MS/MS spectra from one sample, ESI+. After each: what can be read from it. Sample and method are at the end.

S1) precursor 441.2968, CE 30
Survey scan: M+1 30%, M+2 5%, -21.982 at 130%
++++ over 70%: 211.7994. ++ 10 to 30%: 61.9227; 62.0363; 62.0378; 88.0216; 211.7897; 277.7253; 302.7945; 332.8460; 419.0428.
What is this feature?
Ion formula C26H42NaO4+; adduct and structure open. Another ion of the same compound would help confirm this. Much of the strong signal is not assigned to this ion. It comes off at 7.0 min.

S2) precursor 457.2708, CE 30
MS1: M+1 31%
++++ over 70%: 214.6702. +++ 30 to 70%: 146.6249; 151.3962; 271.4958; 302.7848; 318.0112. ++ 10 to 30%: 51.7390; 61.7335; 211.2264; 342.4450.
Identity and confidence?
Ion formula C26H42KO4+; adduct and structure open. Another ion of the same compound would help confirm this. Much of the strong signal is not assigned to this ion. It comes off at 7.0 min.

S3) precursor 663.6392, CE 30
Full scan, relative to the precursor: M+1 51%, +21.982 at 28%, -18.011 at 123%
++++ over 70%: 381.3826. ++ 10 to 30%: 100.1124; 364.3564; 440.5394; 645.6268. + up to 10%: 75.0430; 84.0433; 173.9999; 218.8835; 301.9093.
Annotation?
Ion formula C42H83N2O3+; adduct and structure open. Another ion of the same compound would help confirm this. It comes off at 7.1 min.

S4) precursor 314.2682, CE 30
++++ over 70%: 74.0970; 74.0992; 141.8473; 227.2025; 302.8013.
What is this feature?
Ion formula probably C18H36NO3+. Much of the strong signal is not assigned to this ion. The spectrum may be mixed. It comes off at 7.1 min.

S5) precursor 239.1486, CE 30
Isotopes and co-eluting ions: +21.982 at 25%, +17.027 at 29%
++++ over 70%: 89.0600 [C4H9O2+]. +++ 30 to 70%: 59.0498 [C3H7O+]; 163.0750. ++ 10 to 30%: 102.0389; 103.9341; 105.0336 [C7H5O+]; 113.0425; 154.0223.
Annotation?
Ion formula probably C10H23O6+. Confidence 0.76. It comes off at 7.1 min.
Chance of each structure for C10H22O6 [M+H]+: 0.16 pentaethylene glycol, OCCOCCOCCOCCOCCO | 0.84 none of these

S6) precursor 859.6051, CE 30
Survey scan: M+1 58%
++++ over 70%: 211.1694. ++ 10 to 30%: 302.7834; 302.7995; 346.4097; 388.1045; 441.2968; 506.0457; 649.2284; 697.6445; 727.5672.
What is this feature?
Ion formula probably C52H84NaO8+. Another ion of the same compound would help confirm this. It comes off at 7.1 min.

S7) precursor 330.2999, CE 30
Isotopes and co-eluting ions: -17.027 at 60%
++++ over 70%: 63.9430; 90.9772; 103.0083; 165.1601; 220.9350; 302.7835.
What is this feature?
Ion formula probably C19H40NO3+. Much of the strong signal is not assigned to this ion. It comes off at 7.1 min.

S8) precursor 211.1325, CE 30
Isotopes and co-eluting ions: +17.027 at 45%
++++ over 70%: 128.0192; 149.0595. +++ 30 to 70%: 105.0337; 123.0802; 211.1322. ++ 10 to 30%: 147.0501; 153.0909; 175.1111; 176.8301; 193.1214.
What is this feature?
Ion formula probably C12H19O3+. It comes off at 7.1 min.

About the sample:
Mass spectrometer: Thermo Q Exactive HF-X Orbitrap
Preparation in this study: Cells treated 24 h, MTBE/methanol lipid extraction with SPLASH LIPIDOMIX internal standard; reversed phase C30 LC, Q Exactive HF-X, polarity switching, MS 200-1400 m/z.
Run details: method: data-dependent MS2, positive mode; run type: pooled QC; chromatography: Reversed phase; Thermo Accucore C30 (150 x 2.1mm,2.6um); material: Hep3B Cells
Title: Hep3B PNPLA3 wild type and PNPLA3(I148M) lipidomics
